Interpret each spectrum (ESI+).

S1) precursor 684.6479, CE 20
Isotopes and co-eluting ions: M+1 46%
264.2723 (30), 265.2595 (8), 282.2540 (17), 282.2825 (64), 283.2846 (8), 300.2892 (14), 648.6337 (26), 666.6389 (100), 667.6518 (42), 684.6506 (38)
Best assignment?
Likely formula C42H85NO5 ([M+H]+, ion C42H86NO5+). Retention 365 s.
Annotated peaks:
  684.6506: C42H86NO5+ (precursor)
  666.6389: C42H84NO4+ loss of H2O
  648.6337: C42H82NO3+ loss of 2 H2O
  300.2892: C18H38NO2+

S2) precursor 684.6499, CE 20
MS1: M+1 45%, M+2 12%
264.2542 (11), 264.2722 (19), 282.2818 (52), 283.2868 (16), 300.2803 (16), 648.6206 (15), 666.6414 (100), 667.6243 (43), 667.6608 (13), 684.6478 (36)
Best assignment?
Likely formula C42H85NO5 ([M+H]+, ion C42H86NO5+). Likely class: Sphingolipids. Retention 366 s.
Annotated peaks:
  684.6478: C42H86NO5+ (precursor)
  667.6243: C42H83O5+ loss of NH3
  666.6414: C42H84NO4+ loss of H2O

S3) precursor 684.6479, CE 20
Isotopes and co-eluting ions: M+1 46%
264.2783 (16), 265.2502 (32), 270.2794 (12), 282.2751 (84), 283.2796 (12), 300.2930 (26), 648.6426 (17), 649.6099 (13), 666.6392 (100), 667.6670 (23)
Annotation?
Ion formula probably C42H86NO5+. This scan alone may not settle the call. Retention 366 s.

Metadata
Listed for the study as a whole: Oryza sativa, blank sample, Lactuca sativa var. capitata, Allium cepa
Mass spectrometer: Waters Xevo G2 Q-Tof
Run details: cultivar: Nanbu komugi; organism: Triticum aestivum; tissue: Endosperm
Dataset: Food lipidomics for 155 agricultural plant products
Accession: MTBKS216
